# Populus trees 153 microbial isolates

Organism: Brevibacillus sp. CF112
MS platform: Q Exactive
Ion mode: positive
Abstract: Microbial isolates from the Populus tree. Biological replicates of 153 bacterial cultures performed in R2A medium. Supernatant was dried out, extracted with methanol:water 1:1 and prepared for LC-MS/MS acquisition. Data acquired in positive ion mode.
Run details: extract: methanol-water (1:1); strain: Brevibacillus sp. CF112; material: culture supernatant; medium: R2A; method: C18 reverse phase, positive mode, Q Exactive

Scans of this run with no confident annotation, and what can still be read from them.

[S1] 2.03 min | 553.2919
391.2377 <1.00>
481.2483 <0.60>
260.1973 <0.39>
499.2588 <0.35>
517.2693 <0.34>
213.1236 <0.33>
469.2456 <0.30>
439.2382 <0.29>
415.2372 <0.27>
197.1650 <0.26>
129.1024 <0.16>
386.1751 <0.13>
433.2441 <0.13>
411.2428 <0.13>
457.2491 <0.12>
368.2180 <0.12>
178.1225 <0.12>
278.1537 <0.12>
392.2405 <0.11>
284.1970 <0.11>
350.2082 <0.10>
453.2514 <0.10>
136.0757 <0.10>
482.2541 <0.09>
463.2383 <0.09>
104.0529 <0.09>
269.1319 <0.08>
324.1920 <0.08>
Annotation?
Losses from the precursor: C6H10O5 to 391.2377. Low-mass fragments fit 136.0757 C8H10NO+, 129.1024 C6H13N2O+.

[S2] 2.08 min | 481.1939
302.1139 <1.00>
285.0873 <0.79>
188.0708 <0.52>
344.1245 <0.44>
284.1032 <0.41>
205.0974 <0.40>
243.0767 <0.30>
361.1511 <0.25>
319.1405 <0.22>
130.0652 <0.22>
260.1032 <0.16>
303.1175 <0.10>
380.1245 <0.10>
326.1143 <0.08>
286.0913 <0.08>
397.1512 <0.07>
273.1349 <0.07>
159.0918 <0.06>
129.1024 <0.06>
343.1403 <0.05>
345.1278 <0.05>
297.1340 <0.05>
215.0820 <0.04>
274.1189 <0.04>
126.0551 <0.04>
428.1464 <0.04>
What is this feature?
Losses from the precursor: C6H10O5 to 319.1405. Low-mass fragments fit 159.0918 C10H11N2+, 130.0652 C9H8N+, 129.1024 C6H13N2O+.

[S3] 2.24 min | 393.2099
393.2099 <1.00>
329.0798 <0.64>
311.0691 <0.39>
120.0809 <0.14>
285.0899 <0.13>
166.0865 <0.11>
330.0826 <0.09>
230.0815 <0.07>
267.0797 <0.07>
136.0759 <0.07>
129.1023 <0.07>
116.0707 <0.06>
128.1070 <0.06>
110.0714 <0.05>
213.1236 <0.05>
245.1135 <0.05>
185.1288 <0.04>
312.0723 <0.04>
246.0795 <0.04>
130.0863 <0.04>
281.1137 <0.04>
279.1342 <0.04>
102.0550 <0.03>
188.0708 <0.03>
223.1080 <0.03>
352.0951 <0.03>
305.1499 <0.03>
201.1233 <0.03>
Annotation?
Low-mass fragments fit 136.0759 C8H10NO+, 130.0863 C6H12NO2+, 129.1023 C6H13N2O+, 128.1070 C7H14NO+, 116.0707 C5H10NO2+, 110.0714 C5H8N3+, 102.0550 C4H8NO2+.

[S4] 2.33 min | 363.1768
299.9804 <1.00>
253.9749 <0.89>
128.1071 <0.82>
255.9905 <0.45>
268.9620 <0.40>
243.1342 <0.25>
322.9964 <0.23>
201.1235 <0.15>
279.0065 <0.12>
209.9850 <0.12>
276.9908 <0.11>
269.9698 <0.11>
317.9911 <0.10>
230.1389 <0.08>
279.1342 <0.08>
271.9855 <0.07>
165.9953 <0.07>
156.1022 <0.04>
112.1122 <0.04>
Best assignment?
The ion is C15H27N2O8+. This scan alone may not settle the call. Much of the strong signal is not assigned to this ion.

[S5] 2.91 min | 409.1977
234.1129 <1.00> C13H16NO3+
280.1183 <0.95> C14H18NO5+
262.1077 <0.89> C14H16NO4+
140.1071 <0.74> C8H14NO+
120.0809 <0.60>
273.1600 <0.57> C16H21N2O2+
252.1234 <0.51> C13H18NO4+
166.0865 <0.47> C9H12NO2+
188.0555 <0.27> C7H10NO5+
244.1185 <0.25> C11H18NO5+
198.1124 <0.22> C10H16NO3+
186.0916 <0.21> C12H12NO+
231.1133 <0.18> C13H15N2O2+
249.1713 <0.16>
232.0972 <0.16> C13H14NO3+
116.0707 <0.15> C5H10NO2+
234.1240 <0.15>
324.2003 <0.15>
196.0968 <0.15> C10H14NO3+
200.1282 <0.11> C10H18NO3+
215.1391 <0.11> C10H19N2O3+
130.0864 <0.10> C6H12NO2+
319.1655 <0.09> C17H23N2O4+ loss of C3H6O3
130.0500 <0.09> C5H8NO3+
244.0972 <0.08> C14H14NO3+
281.1220 <0.08>
136.0759 <0.08> C8H10NO+
235.1165 <0.08>
What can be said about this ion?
Ion formula probably C20H29N2O7+. This ion alone may not settle the call.

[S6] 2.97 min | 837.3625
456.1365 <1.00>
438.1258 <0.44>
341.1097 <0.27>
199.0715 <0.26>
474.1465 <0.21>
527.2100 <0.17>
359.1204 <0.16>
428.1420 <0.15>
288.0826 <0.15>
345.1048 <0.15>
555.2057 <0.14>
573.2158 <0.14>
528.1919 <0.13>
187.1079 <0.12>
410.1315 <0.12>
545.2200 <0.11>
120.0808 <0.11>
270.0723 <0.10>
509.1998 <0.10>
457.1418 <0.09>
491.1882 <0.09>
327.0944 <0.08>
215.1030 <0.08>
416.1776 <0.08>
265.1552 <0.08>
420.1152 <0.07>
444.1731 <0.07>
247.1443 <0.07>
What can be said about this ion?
No confident match or formula.

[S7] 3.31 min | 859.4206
617.2939 <1.00>
385.1359 <0.87>
532.2037 <0.50>
270.1086 <0.50> C11H16N3O5+
514.1942 <0.47>
215.1394 <0.41> C10H19N2O3+
645.2894 <0.38>
498.2195 <0.27>
367.1254 <0.24>
618.2960 <0.24>
417.1764 <0.20>
339.1307 <0.19>
470.2260 <0.16> C20H32N5O8+
627.2758 <0.15>
496.1837 <0.12>
120.0809 <0.12>
515.1957 <0.11>
600.2690 <0.11>
486.1991 <0.11>
859.4222 <0.11> precursor
217.0974 <0.11> C12H13N2O2+
599.2828 <0.10>
487.1835 <0.10> C23H27N4O8+
533.2081 <0.09>
217.1337 <0.09> C13H17N2O+
245.1284 <0.08> C14H17N2O2+
229.1184 <0.07> C10H17N2O4+
452.2140 <0.07>
Annotation?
Ion formula probably C40H59N8O13+.

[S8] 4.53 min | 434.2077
434.2079 <1.00> precursor
390.2180 <0.31> C24H28N3O2+ loss of CO2
287.1393 <0.17> C16H19N2O3+
271.1445 <0.06> C16H19N2O2+
225.1389 <0.06> C15H17N2+
391.2216 <0.04>
134.0838 <0.03>
346.2280 <0.02> C23H28N3+ loss of C2O4
150.1027 <0.02> C8H12N3+
123.0805 <0.02> C8H11O+
257.1286 <0.02> C15H17N2O2+
288.1428 <0.02>
120.0809 <0.02>
223.1231 <0.01> C15H15N2+
Annotation?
C25H28N3O4+; most likely C25H27N3O4 as [M+H]+. No structure assigned.
